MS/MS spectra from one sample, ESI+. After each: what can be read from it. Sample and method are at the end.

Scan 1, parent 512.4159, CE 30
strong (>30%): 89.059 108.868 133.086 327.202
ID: Likely formula C26H54O8 ([M+NH4]+, ion C26H58NO8+). (p = 0.72). Observed at 12.1 min.
Annotated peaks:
- 89.059 C4H9O2+
- 133.086 C6H13O3+
Possible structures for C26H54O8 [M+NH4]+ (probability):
- Dodecylheptaglycol, CCCCCCCCCCCCOCCOCCOCCOCCOCCOCCOCCO (35%)
- CCCCCCOCCOCCOCCOCCOCCOCCOCCOCCCCCC (8%)
- CCCCCCCOCCOCCOCCOCCOCCOCCOCCOCCCCC (6%)
- other (51%)

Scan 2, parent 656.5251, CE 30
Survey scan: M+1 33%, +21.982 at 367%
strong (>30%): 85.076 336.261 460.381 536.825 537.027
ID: Tentative composition C41H70NO5+. This scan alone may not settle the call. Some main peaks are unassigned, so the spectrum may be mixed. Observed at 12.1 min.

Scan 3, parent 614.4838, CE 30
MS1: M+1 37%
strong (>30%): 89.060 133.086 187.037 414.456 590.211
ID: Likely formula C31H64O10 ([M+NH4]+, ion C31H68NO10+). (p = 0.71). Observed at 12.1 min.
Annotated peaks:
- 89.060 C4H9O2+
- 133.086 C6H13O3+
Possible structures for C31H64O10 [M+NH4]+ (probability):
- CCCCCCCCCCCCCOCCOCCOCCOCCOCCOCCOCCOCCOCCO (18%)
- other (82%)

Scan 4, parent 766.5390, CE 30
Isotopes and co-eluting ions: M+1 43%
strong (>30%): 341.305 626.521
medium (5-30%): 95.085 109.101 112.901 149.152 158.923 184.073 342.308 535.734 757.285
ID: Tentative composition C43H77NO8P+. This scan alone may not settle the call. Observed at 12.1 min.

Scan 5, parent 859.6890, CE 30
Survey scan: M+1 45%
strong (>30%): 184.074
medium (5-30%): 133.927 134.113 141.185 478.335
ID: Likely formula C48H92NO8P ([M+NH4]+, ion C48H96N2O8P+). Observed at 12.2 min.

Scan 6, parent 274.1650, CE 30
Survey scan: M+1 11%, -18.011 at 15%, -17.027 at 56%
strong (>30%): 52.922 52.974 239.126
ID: Composition C13H24NO5+; not identified further. This scan alone may not settle the call. Observed at 12.2 min.

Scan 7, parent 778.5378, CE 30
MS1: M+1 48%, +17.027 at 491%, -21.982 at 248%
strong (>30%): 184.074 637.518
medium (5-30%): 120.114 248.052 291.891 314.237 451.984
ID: Tentative composition C42H78NNaO8P+. Another ion of the same compound would help confirm this. (p = 0.82). Observed at 12.1 min.
Annotated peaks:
- 637.518 C38H72NO4P+•

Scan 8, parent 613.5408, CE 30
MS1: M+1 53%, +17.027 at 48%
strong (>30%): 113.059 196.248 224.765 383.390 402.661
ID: Tentative composition C37H73O6+. This scan alone may not settle the call. Observed at 12.1 min.

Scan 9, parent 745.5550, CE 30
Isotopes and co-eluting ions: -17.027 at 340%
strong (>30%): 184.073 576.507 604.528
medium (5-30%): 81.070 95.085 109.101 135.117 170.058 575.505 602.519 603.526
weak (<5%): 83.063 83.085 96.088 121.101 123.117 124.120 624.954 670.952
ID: Tentative composition C41H79NO8P+. What was isolated is the M+1 isotope of that ion. (p = 0.68). Observed at 12.1 min.

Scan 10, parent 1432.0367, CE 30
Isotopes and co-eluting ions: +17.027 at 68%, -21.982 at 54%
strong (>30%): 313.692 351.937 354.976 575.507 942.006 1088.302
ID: Composition C78H149N2O16P2+; not identified further. Another ion of the same compound would help confirm this. Some main peaks are unassigned, so the spectrum may be mixed. Observed at 12.1 min.

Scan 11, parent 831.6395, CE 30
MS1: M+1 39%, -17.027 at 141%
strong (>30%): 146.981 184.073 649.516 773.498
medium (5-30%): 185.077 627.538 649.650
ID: A weak lead: PC 38:3, C46H86NO8P, [M+NH4]+. What was isolated is the M+2 isotope of that ion. (p = 0.62). Observed at 12.1 min.

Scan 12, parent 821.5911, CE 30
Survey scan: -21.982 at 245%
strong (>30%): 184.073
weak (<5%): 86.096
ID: Tentative composition C47H83NO8P+. What was isolated is the M+1 isotope of that ion. (p = 0.66). Observed at 12.1 min.

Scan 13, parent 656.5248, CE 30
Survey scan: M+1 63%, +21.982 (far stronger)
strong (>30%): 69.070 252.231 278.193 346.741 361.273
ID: Tentative composition C41H70NO5+. (p = 0.69). Observed at 12.1 min.
Annotated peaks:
- 69.070 C5H9+
- 252.231 C16H30NO+
- 361.273 C23H37O3+

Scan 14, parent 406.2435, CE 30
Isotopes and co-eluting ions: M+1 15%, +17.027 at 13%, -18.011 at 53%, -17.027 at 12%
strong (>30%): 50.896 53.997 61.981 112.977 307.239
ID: Tentative composition C19H36NO8+. This scan alone may not settle the call. Some main peaks are unassigned, so the spectrum may be mixed. Observed at 12.2 min.

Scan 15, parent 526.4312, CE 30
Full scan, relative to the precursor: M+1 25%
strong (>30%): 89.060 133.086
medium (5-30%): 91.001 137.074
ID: Likely formula C27H56O8 ([M+NH4]+, ion C27H60NO8+). (p = 0.71). Observed at 12.1 min.

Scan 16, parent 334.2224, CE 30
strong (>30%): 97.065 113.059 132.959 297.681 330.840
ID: Tentative composition C16H32NO6+. (p = 0.52) The spectrum may be mixed. Observed at 12.1 min.
Annotated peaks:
- 97.065 C6H9O+
- 113.059 C6H9O2+

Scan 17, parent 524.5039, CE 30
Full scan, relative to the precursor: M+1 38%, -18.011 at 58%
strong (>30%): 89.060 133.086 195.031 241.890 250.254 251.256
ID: Tentative composition C33H66NO3+. Observed at 12.2 min.

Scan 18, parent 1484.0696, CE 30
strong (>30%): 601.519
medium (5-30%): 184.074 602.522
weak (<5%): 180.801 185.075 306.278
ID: Tentative composition C82H153N2O16P2+. Another ion of the same compound would help confirm this. Some main peaks are unassigned, so the spectrum may be mixed. Observed at 12.2 min.

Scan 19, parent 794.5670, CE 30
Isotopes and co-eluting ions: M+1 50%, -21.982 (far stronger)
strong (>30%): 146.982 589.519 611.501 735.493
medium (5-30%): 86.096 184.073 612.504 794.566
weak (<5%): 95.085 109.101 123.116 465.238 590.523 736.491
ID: Tentative composition C43H82NNaO8P+. Likely class: Glycerophospholipids. (p = 0.67). Observed at 12.2 min.
Annotated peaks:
- 86.096 C5H12N+
- 146.982 C2H5NaO4P+
- 465.238 C23H39NaO6P+
- 589.519 C38H69O4+
- 735.493 C40H73NaO8P+ loss of C3H9N
- 794.566 C43H82NNaO8P+ (precursor)

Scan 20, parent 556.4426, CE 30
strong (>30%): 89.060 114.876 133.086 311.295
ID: Tentative composition C28H62NO9+. (p = 0.64). Observed at 12.1 min.
Annotated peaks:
- 89.060 C4H9O2+
- 133.086 C6H13O3+
Possible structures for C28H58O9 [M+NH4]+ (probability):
- Octaethylene glycol monododecyl ether, CCCCCCCCCCCCOCCOCCOCCOCCOCCOCCOCCOCCO (30%)
- CCCCCCOCCOCCOCCOCCOCCOCCOCCOCCOCCCCCC (5%)
- CCCCCCCOCCOCCOCCOCCOCCOCCOCCOCCOCCCCC (4%)
- other (61%)

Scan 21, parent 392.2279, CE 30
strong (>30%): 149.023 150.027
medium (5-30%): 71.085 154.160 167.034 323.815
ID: Tentatively CCC=CCC1C(CC(=O)O)CCC1OC1OC(CO)C(O)C(O)C1O or a related isomer (C18H30O8, [M+NH4]+). This spectrum alone may not be enough to confirm it. (p = 0.51) The spectrum may be mixed. Observed at 12.1 min.
Annotated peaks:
- 71.085 C5H11+
- 149.023 C8H5O3+
- 167.034 C8H7O4+
Possible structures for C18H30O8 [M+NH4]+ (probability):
- CCC=CCC1C(CC(=O)O)CCC1OC1OC(CO)C(O)C(O)C1O (27%)
- CCC=CCC1CCC(OC2OC(CO)C(O)C(O)C2O)C1CC(=O)O (4%)
- other (69%)

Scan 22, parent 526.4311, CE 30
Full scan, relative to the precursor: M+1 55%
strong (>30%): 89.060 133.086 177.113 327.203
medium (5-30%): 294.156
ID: Tentative composition C27H60NO8+. (p = 0.62). Observed at 12.2 min.
Possible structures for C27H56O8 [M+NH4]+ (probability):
- CCCCCCCCCCCCCOCCOCCOCCOCCOCCOCCOCCO (18%)
- other (82%)

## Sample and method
Organism or sample type: Caenorhabditis elegans
Instrument: Thermo Orbitrap ID-X Tribrid
Study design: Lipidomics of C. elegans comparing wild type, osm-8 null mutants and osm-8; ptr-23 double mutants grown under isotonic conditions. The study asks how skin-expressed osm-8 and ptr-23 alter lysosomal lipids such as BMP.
Run details: material: whole worms (day 1 adults); method: positive mode lipidomics, C18; medium: NGM plates with OP50, 51 mM NaCl; genotype: wild type; time: day 1 adult
Study: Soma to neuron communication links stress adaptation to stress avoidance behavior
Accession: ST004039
